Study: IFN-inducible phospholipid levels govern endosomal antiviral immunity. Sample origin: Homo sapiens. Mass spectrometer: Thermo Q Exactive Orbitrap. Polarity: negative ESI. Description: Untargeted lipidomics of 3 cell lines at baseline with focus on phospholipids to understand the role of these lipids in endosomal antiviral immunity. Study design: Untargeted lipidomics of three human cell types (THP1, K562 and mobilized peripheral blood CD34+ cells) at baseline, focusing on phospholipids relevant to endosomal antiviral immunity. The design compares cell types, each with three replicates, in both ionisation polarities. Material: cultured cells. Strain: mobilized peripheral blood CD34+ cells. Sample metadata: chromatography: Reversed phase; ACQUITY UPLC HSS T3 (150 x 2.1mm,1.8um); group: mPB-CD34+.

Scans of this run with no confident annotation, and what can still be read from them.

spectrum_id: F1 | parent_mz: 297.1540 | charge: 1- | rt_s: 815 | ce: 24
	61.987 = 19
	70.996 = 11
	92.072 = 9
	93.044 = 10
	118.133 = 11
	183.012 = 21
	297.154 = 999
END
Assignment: Ion formula C16H25O3S-; adduct and structure open.

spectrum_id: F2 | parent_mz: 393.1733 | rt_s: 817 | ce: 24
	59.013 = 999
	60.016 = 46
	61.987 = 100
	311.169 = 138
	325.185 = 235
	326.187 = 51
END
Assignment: Best ion formula, uncertain: C19H30NaO5S-. Another ion of the same compound would help confirm this.

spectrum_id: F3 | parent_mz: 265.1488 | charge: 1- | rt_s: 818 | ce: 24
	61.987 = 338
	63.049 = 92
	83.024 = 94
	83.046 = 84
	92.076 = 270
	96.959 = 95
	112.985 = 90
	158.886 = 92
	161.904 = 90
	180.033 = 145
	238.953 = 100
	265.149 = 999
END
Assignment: Best ion formula, uncertain: C12H25O4S-.

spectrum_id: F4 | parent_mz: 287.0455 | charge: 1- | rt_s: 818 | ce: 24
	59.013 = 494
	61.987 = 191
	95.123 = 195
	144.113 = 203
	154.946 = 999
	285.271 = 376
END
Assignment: Reads as inorganic or metal-containing ion. A better scan would help confirm this.

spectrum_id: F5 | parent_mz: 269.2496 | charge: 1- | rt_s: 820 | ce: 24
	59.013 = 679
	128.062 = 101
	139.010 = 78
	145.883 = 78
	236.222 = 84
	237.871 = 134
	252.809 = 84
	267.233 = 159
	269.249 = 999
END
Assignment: C17H33O2-; most likely C17H34O2 as [M-H]-. No structure assigned. The spectrum may be mixed.

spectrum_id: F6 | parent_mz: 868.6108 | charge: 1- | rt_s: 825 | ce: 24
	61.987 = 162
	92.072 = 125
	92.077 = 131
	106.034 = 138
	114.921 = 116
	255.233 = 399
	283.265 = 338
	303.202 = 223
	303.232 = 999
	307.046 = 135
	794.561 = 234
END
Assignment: Ion formula C48H87NO10P-; adduct and structure open.

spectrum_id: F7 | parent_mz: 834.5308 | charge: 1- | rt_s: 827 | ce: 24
	61.987 = 642
	92.073 = 256 [C3H10NO2-]
	140.879 = 124
	156.101 = 146 [C6H15NNaO2-]
	255.234 = 235 [C16H31O2-]
	281.250 = 660 [C18H33O2-]
	282.253 = 181
	283.265 = 279 [C18H35O2-]
	303.234 = 999 [C20H31O2-]
	311.295 = 208
	437.106 = 136
	494.043 = 144
	724.173 = 142
	759.614 = 198
	766.545 = 164
END
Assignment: Best ion formula, uncertain: C44H78NNaO10P-. Likely class: Glycerophospholipids. Another ion of the same compound would help confirm this.

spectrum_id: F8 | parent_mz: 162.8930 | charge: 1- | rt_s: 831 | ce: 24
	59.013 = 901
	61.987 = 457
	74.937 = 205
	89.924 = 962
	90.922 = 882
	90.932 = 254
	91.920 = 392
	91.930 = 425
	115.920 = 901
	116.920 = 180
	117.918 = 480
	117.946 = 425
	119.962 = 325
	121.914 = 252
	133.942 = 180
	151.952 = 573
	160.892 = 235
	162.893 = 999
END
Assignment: Reads as inorganic or metal-containing ion.

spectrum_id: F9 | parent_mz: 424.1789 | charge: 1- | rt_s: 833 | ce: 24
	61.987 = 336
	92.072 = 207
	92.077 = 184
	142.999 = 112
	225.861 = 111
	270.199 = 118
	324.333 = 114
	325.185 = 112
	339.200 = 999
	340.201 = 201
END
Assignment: No confident formula. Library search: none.

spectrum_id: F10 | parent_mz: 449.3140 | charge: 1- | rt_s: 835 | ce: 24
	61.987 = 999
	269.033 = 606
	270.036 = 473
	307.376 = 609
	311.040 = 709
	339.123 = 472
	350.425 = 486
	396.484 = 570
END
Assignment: Ion formula C23H45O8-; adduct and structure open. May be an in-source fragment. Some main peaks are unassigned, so the spectrum may be mixed.

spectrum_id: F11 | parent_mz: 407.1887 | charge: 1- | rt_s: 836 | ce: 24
	61.987 = 103
	92.075 = 139
	114.150 = 94
	116.934 = 78
	121.965 = 85
	200.006 = 96
	322.831 = 86
	325.186 = 613 [C18H29O3S- loss of C2H3NaO2]
	326.189 = 155
	339.201 = 999 [C19H31O3S- loss of CHNaO2]
	340.202 = 122
END
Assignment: Best ion formula, uncertain: C20H32NaO5S-. Another ion of the same compound would help confirm this.

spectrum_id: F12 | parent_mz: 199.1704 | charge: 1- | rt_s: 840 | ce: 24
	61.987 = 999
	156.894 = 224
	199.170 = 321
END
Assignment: Reads as inorganic or metal-containing ion. The spectrum may be mixed.

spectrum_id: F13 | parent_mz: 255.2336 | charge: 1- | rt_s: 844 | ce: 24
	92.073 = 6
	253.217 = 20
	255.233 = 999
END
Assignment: Best ion formula, uncertain: C16H31O2-. May be an in-source fragment.

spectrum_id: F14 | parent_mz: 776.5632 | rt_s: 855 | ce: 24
	253.217 = 275 [C16H29O2-]
	329.250 = 999 [C22H33O2-]
	331.265 = 813 [C22H35O2-]
	627.520 = 589
END
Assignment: Best ion formula, uncertain: C45H79NO7P-.

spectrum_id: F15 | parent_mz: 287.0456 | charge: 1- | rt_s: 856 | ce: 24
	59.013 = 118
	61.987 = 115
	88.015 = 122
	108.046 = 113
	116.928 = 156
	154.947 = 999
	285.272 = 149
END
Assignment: Reads as inorganic or metal-containing ion. A better scan would help confirm this.
